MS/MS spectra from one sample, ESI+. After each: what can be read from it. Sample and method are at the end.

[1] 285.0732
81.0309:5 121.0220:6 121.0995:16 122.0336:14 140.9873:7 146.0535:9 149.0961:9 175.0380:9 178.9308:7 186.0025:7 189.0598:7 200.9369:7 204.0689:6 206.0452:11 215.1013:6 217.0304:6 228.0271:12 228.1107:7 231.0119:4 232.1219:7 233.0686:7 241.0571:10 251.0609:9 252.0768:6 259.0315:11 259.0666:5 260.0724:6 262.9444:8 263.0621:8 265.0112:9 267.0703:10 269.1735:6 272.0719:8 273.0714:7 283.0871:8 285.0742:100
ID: The ion is C14H14NaO5+. Another ion of the same compound would help confirm this. RT 2.8 min.

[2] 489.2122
119.0489:5[C8H7O+] 147.0429:7[C9H7O2+] 175.0388:26[C10H7O3+] 176.0417:4 179.0688:4 207.0656:100[C11H11O4+] 208.0698:14 337.1042:2 351.1067:6[C17H19O8+ (C9H14O lost)] 369.1190:22[C17H21O9+ (C9H12 lost)] 370.1260:5 445.2165:3 489.2148:4[precursor]
ID: Tentative composition C26H33O9+. Another ion of the same compound would help confirm this. RT 2.8 min.

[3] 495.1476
119.0490:2 127.0371:2[C4H8NaO3+] 147.0440:3[C9H7O2+] 175.0381:11[C10H7O3+] 176.0430:2 207.0652:36[C11H11O4+] 208.0688:7 209.0722:2 317.0545:1 323.0451:2 341.0569:1 349.0610:3 349.0855:2 351.1100:2 355.0709:2 359.0883:2 369.1177:3 371.1255:1 391.0993:2 397.1020:1 409.1109:50 410.1135:8 411.1179:2 427.0933:2 440.1178:4 449.1202:3 451.0911:1 469.1009:2 492.1346:2 495.1477:100
ID: Likely COc1cc(C=CC(=O)OCC2OC(OC(C)(C)C(=O)O)C(O)C(O)C2O)cc(OC)c1O or a close isomer (C21H28O12, [M+Na]+). Class: Cinnamic acids and derivatives. RT 2.8 min.
Possible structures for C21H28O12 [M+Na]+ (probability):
  72% COc1cc(C=CC(=O)OCC2OC(OC(C)(C)C(=O)O)C(O)C(O)C2O)cc(OC)c1O
  28% something else

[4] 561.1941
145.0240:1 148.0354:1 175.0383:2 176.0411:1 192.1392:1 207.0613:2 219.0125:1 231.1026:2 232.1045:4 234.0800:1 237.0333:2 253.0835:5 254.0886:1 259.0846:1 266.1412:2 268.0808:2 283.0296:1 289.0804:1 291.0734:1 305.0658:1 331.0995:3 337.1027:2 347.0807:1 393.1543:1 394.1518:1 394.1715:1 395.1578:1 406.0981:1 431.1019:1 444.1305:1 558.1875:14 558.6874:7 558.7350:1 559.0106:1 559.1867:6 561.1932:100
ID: Tentative composition C26H34NaO12+. RT 2.9 min.

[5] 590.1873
133.0985:4 147.0439:14[C9H7O2+] 148.0501:4 159.1197:5 175.0374:28[C10H7O3+] 176.0439:5 207.0184:6 207.0632:82[C11H11O4+] 208.0695:11 216.9438:4[C2HO12+] 220.1138:8 222.0739:100[C11H12NO4+] 223.0744:11 229.0840:4 241.1187:4 245.0784:5[C14H13O4+] 245.0979:5 249.0801:4 254.2758:5 255.0992:4 281.0303:4[C12H9O8+] 317.1342:4[C25H17+] 331.1685:4 337.0526:4[C15H13O9+] 384.1261:10[C17H22NO9+] 412.1595:4[C19H26NO9+ (C9H6O4 lost)] 437.1073:4 463.0884:8[C21H19O12+ (C7H13NO lost)] 511.1773:4 515.2664:4 548.0858:4 549.0895:5 569.0657:5 588.0603:5 588.1890:4 590.1854:74[precursor]
ID: Ion C28H32NO13+, likely [M+H]+ of C28H31NO13; structure open. RT 2.9 min.

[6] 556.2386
99.0466:12 129.0542:10[C6H9O3+] 175.0394:76[C10H7O3+] 177.0473:10 189.0559:14[C11H9O3+] 190.0837:18 207.0276:15[C10H7O5+] 207.0658:10[C11H11O4+] 212.1102:14 217.0907:11 223.0984:12 229.0690:10[C10H13O6+] 229.9560:10 231.1009:100[C14H15O3+] 232.1023:14 245.0741:13 246.0856:13 248.1283:28[C14H18NO3+] 249.1041:12 266.1397:21[C14H20NO4+] 323.1119:10[C16H19O7+] 335.0923:28 341.1302:11 352.1357:13 367.0701:10 393.1494:80 429.1172:10 485.7379:13 493.1352:11 511.1254:13 519.6258:10 537.0992:13 543.6791:13 545.6683:12 553.1906:12 554.1829:18
ID: Tentative composition C26H38NO12+. RT 2.9 min.

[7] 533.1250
163.0731:3[C8H12NaO2+] 175.0401:6[C10H7O3+] 187.0627:2 201.0540:4[C12H9O3+] 203.0694:3[C12H11O3+] 207.0635:2 229.0855:5[C14H13O3+] 233.0501:2[C5H13O10+] 234.1108:3 245.0812:7[C14H13O4+] 247.0726:2[C15H12NaO2+] 264.9968:3 285.0739:10 299.1119:2 335.0930:3 355.1124:2[C18H20NaO6+ (C5H6O7 lost)] 367.1158:3 368.1172:3 385.1333:3 386.1534:2 399.0829:4 447.1223:29[C20H24NaO10+ (C3H2O3 lost)] 448.1281:9 449.1375:3[C20H26NaO10+ (C3O3 lost)] 489.1330:24[C22H26NaO11+ (CO2 lost)] 490.1343:3 491.1335:3 512.2510:2 515.1185:3[C23H24NaO12+ (H2O lost)] 521.1157:5 530.1365:3 530.2086:4 530.6230:2 531.1456:3 531.2197:3 533.1264:100[precursor]
ID: Tentative composition C23H26NaO13+. RT 2.9 min.

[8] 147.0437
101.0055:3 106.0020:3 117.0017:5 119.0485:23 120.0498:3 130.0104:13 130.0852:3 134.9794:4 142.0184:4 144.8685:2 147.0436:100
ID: Tentative composition C9H7O2+. RT 3.0 min.

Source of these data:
Species: Citrus sinensis
Instrument: maXis 4G
Study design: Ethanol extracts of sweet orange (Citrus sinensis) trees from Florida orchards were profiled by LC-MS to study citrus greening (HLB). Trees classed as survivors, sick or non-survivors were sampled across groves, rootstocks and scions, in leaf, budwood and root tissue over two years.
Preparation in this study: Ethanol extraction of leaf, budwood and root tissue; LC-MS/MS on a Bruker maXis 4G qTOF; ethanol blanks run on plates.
Disease rating: 5
Setting: orchard grove
Genotype: rootstock Swingle
Health: Sick
Material: Roots
Extract: ethanol
Strain: Hamlin scion
Dataset: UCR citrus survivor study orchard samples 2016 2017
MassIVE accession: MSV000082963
